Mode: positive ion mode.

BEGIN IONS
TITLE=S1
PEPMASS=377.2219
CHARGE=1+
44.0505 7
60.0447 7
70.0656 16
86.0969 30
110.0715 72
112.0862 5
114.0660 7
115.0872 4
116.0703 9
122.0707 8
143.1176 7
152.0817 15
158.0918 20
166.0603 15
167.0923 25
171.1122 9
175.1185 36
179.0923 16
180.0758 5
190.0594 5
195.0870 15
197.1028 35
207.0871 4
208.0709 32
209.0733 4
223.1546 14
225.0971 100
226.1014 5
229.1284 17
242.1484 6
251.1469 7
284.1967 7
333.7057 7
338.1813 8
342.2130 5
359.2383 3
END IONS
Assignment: Low-mass fragments fit 116.0703 C5H10NO2+, 86.0969 C5H12N+, 70.0656 C4H8N+, 60.0447 C2H6NO+, 44.0505 C2H6N+. Often a marker: 86.0969 (leucine or isoleucine immonium), 70.0656 (proline immonium); isomers are possible.

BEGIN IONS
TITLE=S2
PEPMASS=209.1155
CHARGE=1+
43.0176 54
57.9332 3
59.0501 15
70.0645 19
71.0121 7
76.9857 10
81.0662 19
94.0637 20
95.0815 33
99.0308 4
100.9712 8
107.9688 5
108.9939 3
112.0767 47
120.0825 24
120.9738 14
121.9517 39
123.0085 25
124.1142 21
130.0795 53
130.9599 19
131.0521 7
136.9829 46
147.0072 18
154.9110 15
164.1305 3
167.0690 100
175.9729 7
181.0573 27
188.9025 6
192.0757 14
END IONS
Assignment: Precursor loses C3H6 to 167.0690. Low-mass fragments fit 71.0121 C3H3O2+, 70.0645 C4H8N+, 59.0501 C3H7O+, 43.0176 C2H3O+. Often a marker: 70.0645 (proline immonium); isomers are possible.

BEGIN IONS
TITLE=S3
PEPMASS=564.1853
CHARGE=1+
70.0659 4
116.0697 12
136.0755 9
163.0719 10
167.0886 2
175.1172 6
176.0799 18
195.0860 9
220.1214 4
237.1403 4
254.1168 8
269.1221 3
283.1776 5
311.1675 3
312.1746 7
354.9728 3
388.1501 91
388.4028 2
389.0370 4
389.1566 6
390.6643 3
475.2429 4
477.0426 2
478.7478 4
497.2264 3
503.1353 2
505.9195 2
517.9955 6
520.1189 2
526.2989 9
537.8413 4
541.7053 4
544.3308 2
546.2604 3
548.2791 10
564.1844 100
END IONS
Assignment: Precursor loses C6H8O6 to 388.1501. Low-mass fragments fit 116.0697 C5H10NO2+.

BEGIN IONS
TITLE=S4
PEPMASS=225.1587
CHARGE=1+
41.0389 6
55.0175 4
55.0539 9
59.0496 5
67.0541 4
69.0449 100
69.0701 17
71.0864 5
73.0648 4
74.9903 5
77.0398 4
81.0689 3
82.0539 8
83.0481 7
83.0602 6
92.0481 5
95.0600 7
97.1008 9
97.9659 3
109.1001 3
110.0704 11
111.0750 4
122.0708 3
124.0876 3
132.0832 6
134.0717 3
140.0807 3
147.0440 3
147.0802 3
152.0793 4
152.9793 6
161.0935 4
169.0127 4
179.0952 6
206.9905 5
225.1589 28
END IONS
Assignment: Low-mass fragments fit 97.1008 C7H13+, 95.0600 C5H7N2+, 69.0701 C5H9+, 69.0449 C3H5N2+, 55.0539 C4H7+. Formula candidates: C12H21N2O2+ 0.10.

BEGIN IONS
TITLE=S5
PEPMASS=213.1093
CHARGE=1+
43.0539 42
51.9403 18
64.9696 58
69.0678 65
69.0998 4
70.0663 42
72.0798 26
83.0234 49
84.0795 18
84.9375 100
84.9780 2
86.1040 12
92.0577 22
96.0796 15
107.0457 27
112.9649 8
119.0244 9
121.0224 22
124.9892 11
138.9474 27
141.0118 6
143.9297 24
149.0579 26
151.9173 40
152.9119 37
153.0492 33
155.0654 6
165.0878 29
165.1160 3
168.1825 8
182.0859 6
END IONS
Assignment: Low-mass fragments fit 84.0795 C5H10N+, 72.0798 C4H10N+, 43.0539 C3H7+. Often a marker: 84.0795 (lysine or pipecolate immonium); isomers are possible.

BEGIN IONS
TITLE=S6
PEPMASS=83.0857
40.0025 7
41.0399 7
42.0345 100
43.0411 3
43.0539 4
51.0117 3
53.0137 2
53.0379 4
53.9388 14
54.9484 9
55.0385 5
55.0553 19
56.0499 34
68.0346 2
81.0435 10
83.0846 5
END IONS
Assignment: Precursor loses C2H4 to 55.0553. Tentative composition C6H11+. The call may need more than this one scan. Much of the strong signal is not assigned to this ion.

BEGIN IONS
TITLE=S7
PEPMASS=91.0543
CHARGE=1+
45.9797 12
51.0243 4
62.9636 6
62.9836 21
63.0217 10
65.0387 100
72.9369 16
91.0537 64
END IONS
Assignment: Precursor loses C2H4 to 63.0217. Formula candidates: C7H7+ 0.83. Under C7H7+: fragment formulas: 65.0387 C5H5+, 63.0217 C5H3+.

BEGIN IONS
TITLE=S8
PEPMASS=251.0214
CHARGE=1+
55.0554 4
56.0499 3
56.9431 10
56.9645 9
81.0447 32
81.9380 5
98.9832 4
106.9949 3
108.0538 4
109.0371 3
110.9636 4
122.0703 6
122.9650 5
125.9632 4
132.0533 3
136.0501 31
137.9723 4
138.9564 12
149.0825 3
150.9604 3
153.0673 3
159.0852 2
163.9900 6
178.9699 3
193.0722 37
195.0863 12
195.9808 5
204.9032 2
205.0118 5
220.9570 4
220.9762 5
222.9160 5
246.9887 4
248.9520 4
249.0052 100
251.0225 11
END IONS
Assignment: Reads as iron adduct ion (FeC7H15O6+). Confidence 0.65.

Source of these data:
Species: Homo sapiens
Acquired on: 6545 Q-TOF LC/MS
Study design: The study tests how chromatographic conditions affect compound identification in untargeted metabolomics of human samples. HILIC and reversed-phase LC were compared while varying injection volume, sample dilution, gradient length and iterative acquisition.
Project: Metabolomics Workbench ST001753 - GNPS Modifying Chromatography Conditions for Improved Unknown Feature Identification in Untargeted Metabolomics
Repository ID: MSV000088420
